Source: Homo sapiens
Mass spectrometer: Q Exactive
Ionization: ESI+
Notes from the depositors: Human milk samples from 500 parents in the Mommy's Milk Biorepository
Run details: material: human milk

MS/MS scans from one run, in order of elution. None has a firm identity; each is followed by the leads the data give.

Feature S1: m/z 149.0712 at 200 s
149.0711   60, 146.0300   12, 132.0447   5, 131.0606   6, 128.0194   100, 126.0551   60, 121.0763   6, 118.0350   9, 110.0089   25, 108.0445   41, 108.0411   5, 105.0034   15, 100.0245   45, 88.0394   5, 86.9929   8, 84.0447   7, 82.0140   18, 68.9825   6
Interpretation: Composition C8H9N2O+; not identified further. A better scan would help confirm this. Some main peaks are unassigned, so the spectrum may be mixed.

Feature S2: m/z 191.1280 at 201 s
173.0715   4, 164.0706   4, 147.0808   3, 133.0652   5, 128.0193   9, 122.0603   6, 119.0491   4, 111.0444   4, 108.0446   5, 107.0489   4, 105.9632   4, 96.0445   7, 74.0322   4, 73.0652   6 [C4H9O+], 73.0288   100 [C3H5O2+], 59.0497   18 [C3H7O+], 58.0657   4, 57.0705   4 [C4H9+]
Interpretation: C9H19O4+; most likely C9H18O4 as [M+H]+. No structure assigned.
Structure candidates for C9H18O4 [M+H]+, most likely first: 2-(2-butoxyethoxy)ethyl formate, CCCCOCCOCCOC=O (14%); not listed (86%)

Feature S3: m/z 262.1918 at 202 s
262.1918   77 [C15H24N3O+ (precursor)], 234.1971   9 [C14H24N3+ (CO lost)], 233.2935   3, 214.1194   3, 194.1417   13 [C11H18N2O+•], 166.1467   3, 101.0600   5, 90.9769   4, 80.9480   3, 74.0685   4, 73.0652   100 [C4H9O+], 53.9398   2, 50.0195   2
Interpretation: Best ion formula, uncertain: C15H24N3O+.

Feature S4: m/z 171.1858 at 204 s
171.1858   9 [C10H23N2+ (precursor)], 153.0663   2, 142.1467   27, 138.0553   2, 128.1435   5 [C8H18N+ (C2H5N lost)], 127.0391   5, 126.0551   11, 113.1075   6 [C6H13N2+ (C4H10 lost)], 109.1014   3, 101.1157   7, 100.1122   100 [C6H14N+ (C4H9N lost)], 98.0603   2, 89.0711   4, 88.9529   3, 86.0966   4 [C5H12N+ (C5H11N lost)], 72.0811   7 [C4H10N+ (C6H13N lost)], 72.0448   3, 55.0548   2
Interpretation: C10H23N2+; most likely C10H22N2 as [M+H]+. No structure assigned.

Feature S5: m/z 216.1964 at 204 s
199.0867   17, 198.1855   21 [C12H24NO+ (H2O lost)], 189.1025   22, 181.1588   26 [C12H21O+ (H2O + NH3 lost)], 173.0812   38, 163.1485   68 [C12H19+ (2 H2O + NH3 lost)], 155.0705   41, 121.1014   28 [C9H13+ (C3H13NO2 lost)], 111.0442   40, 97.1013   33 [C7H13+], 95.0856   23 [C7H11+], 90.9768   22, 83.0859   38 [C6H11+], 83.0494   18 [C5H7O+], 81.0702   30 [C6H9+], 81.0338   68 [C5H5O+], 80.9481   100, 69.0703   19 [C5H9+]
Interpretation: Best ion formula, uncertain: C12H26NO2+.

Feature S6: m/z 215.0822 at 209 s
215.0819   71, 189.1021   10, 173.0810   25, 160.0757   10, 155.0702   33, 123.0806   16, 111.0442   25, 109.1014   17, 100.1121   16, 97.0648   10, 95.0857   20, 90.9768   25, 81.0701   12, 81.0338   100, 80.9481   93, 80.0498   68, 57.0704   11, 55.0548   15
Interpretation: Composition C12H11N2O2+; not identified further. A better scan would help confirm this.

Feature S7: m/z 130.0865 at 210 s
130.0864   100 [C6H12NO2+ (precursor)], 113.9637   12, 113.0598   10 [C6H9O2+ (NH3 lost)], 112.0758   42 [C6H10NO+ (H2O lost)], 102.0914   14 [C5H12NO+ (CO lost)], 97.0076   13, 95.0491   11 [C6H7O+ (H2O + NH3 lost)], 91.8901   23, 88.9527   82, 88.1122   18, 88.0759   50 [C4H10NO+ (C2H2O lost)], 86.0602   21 [C4H8NO+ (C2H4O lost)], 84.0810   55 [C5H10N+ (CH2O2 lost)], 84.0446   28 [C4H6NO+ (C2H6O lost)], 82.0652   10 [C5H8N+ (CH4O2 lost)], 74.0968   36 [C4H12N+ (C2O2 lost)], 67.0547   21 [C5H7+ (CH5NO2 lost)], 57.0704   13 [C4H9+ (C2H3NO2 lost)]
Interpretation: Composition C6H12NO2+; not identified further. May be an in-source fragment.

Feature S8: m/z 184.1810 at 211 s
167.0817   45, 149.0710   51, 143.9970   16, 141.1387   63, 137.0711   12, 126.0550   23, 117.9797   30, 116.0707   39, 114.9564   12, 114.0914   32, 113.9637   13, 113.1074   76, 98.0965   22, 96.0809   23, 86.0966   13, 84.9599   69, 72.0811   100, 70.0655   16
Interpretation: Best ion formula, uncertain: C10H22N3+. Some main peaks are unassigned, so the spectrum may be mixed.

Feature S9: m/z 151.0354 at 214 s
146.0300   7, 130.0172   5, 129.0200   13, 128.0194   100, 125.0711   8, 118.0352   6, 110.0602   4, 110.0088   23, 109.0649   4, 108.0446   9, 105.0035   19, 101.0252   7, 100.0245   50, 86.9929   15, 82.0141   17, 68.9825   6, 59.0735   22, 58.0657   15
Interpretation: Probably not a sample metabolite as such: magnesium adduct ion, MgC5H7N2O2+. A better scan would help confirm this.

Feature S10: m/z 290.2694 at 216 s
290.2694   100 [C16H36NO3+ (precursor)], 229.2356   5, 228.2324   32 [C14H30NO+ (C2H6O2 lost)], 129.0548   26, 102.0914   8 [C5H12NO+], 100.8848   2, 88.0759   7 [C4H10NO+], 70.0655   4 [C4H8N+]
Interpretation: [M+H]+ of C16H35NO3; a weak lead is 2-[decyl-[2-(2-hydroxyethoxy)ethyl]amino]ethanol, CCCCCCCCCCN(CCO)CCOCCO or something close to it.
Structure candidates for C16H35NO3 [M+H]+, most likely first: 2-[decyl-[2-(2-hydroxyethoxy)ethyl]amino]ethanol, CCCCCCCCCCN(CCO)CCOCCO (65%); not listed (35%)

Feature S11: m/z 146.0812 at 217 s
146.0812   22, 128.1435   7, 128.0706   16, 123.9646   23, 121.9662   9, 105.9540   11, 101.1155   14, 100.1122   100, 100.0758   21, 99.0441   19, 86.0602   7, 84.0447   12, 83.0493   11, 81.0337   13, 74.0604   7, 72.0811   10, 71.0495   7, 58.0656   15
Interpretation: Best ion formula, uncertain: C6H12NO3+.

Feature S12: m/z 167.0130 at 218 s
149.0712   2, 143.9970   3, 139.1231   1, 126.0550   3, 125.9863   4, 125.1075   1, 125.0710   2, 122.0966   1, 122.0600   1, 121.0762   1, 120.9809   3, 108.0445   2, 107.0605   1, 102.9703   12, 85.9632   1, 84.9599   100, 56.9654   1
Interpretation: Probably not a sample metabolite as such: calcium adduct ion, CaC5H7N2O2+.

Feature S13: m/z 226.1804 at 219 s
226.1804   68 [C13H24NO2+ (precursor)], 209.1540   35 [C13H21O2+ (NH3 lost)], 208.1696   14 [C13H22NO+ (H2O lost)], 180.1748   62 [C12H22N+ (CH2O2 lost)], 163.1482   25 [C12H19+ (CH5NO2 lost)], 158.9640   11, 121.1013   15 [C9H13+], 107.0857   14 [C8H11+], 100.1122   15 [C6H14N+], 97.1013   19 [C7H13+], 97.0648   11 [C6H9O+], 95.0857   20 [C7H11+], 93.0700   16 [C7H9+], 90.9767   100, 83.0857   25 [C6H11+], 81.0701   31 [C6H9+], 69.0702   13 [C5H9+], 57.0704   10 [C4H9+]
Interpretation: Best ion formula, uncertain: C13H24NO2+.

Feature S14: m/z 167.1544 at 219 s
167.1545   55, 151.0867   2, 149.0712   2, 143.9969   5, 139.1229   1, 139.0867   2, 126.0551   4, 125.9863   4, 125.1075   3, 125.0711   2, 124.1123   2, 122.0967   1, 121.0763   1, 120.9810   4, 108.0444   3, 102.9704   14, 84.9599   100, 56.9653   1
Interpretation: Best ion formula, uncertain: C10H19N2+. This ion alone may not settle the call. Some main peaks are unassigned, so the spectrum may be mixed.

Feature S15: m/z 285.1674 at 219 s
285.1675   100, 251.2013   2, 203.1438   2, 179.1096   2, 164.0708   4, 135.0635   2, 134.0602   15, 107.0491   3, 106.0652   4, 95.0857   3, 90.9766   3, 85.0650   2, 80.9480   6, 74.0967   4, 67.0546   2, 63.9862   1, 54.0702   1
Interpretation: Fragments with one fitting formula: 106.0652 C7H8N+, 95.0857 C7H11+, 85.0650 C5H9O+, 74.0967 C4H12N+, 67.0546 C5H7+.

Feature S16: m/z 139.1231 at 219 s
139.1231   100 [C8H15N2+ (precursor)], 122.0601   15, 121.0761   9, 121.0397   3, 113.9638   3, 112.0997   4, 112.0396   3, 111.9686   5, 111.0918   5 [C6H11N2+ (C2H4 lost)], 98.0965   9 [C6H12N+ (C2H3N lost)], 97.0761   7 [C5H9N2+ (C3H6 lost)], 97.0649   4, 94.0652   15 [C6H8N+ (C2H7N lost)], 81.0337   5, 74.0968   30 [C4H12N+ (C4H3N lost)], 73.0400   3, 70.0656   8 [C4H8N+ (C4H7N lost)], 67.0546   4 [C5H7+ (C3H8N2 lost)]
Interpretation: Best ion formula, uncertain: C8H15N2+.

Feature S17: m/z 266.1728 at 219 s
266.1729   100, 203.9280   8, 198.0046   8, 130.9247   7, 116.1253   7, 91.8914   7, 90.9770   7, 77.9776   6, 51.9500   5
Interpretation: Best ion formula, uncertain: C13H25NNaO3+. This ion alone may not settle the call.

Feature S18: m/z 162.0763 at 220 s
162.0762   19 [C6H12NO4+ (precursor)], 144.0659   15 [C6H10NO3+ (H2O lost)], 134.0811   20 [C5H12NO3+ (CO lost)], 117.0741   5, 117.0546   8 [C5H9O3+ (CH3NO lost)], 116.0708   79 [C5H10NO2+ (CH2O2 lost)], 105.0337   100, 99.0442   5 [C5H7O2+ (CH5NO2 lost)], 88.0758   7 [C4H10NO+ (C2H2O3 lost)], 85.0286   12 [C4H5O2+ (C2H7NO2 lost)], 84.9598   6, 74.0603   12 [C3H8NO+ (C3H4O3 lost)], 73.0287   32 [C3H5O2+ (C3H7NO2 lost)], 72.0447   14 [C3H6NO+ (C3H6O3 lost)], 70.0654   7 [C4H8N+ (C2H4O4 lost)], 69.0339   4 [C4H5O+ (C2H7NO3 lost)], 61.0289   5 [C2H5O2+], 60.0449   8 [C2H6NO+]
Interpretation: C6H12NO4+; most likely C6H11NO4 as [M+H]+. No structure assigned.

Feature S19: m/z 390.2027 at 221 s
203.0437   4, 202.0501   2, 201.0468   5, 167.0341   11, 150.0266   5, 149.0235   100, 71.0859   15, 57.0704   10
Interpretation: Fragments with one fitting formula: 71.0859 C5H11+, 57.0704 C4H9+.

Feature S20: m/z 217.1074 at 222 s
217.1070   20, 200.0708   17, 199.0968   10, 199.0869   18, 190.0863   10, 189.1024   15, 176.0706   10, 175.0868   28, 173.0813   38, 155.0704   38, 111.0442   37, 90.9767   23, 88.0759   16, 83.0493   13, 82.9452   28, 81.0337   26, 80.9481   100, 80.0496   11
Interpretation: Best ion formula, uncertain: C10H17O5+. The call may need more than this one scan. Some main peaks are unassigned, so the spectrum may be mixed.

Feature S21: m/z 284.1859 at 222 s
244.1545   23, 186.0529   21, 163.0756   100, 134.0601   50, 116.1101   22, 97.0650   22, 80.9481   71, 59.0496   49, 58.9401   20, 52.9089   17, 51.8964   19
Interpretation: Best ion formula, uncertain: C15H26NO4+. Some main peaks are unassigned, so the spectrum may be mixed.

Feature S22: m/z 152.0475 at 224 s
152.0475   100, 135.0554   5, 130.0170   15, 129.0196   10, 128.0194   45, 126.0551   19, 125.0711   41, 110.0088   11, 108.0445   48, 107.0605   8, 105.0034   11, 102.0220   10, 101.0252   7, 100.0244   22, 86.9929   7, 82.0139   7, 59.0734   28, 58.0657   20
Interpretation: Composition C6H11KNO+; not identified further. This ion alone may not settle the call. Some main peaks are unassigned, so the spectrum may be mixed.

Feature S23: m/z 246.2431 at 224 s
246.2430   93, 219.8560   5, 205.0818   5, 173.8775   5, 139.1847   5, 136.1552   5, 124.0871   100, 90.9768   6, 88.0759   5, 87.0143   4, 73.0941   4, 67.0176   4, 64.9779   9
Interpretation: Best ion formula, uncertain: C14H32NO2+.

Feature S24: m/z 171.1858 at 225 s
171.1857   9 [C10H23N2+ (precursor)], 153.0660   2, 143.1499   2, 142.1466   24, 138.0551   3, 128.1435   5 [C8H18N+ (C2H5N lost)], 127.0391   6, 126.0551   11, 113.1074   6 [C6H13N2+ (C4H10 lost)], 109.1013   3, 101.1155   6, 100.1122   100 [C6H14N+ (C4H9N lost)], 89.0711   5, 88.9527   5, 86.0966   4, 72.0812   7 [C4H10N+ (C6H13N lost)], 72.0448   3, 67.0547   2
Interpretation: C10H23N2+; most likely C10H22N2 as [M+H]+. No structure assigned.

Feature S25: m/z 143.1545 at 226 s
143.1544   15 [C8H19N2+ (precursor)], 126.0551   13, 125.0236   9, 121.9663   17, 114.1153   79, 103.9557   6, 102.9704   9, 101.1156   6, 100.1122   100 [C6H14N+ (C2H5N lost)], 99.0441   7, 98.0602   26, 96.0446   9, 85.0762   8 [C4H9N2+ (C4H10 lost)], 84.9599   73, 84.0447   7, 79.0182   9, 72.0811   27 [C4H10N+ (C4H9N lost)], 70.0655   9 [C4H8N+ (C4H11N lost)]
Interpretation: C8H19N2+; most likely C8H18N2 as [M+H]+. No structure assigned.
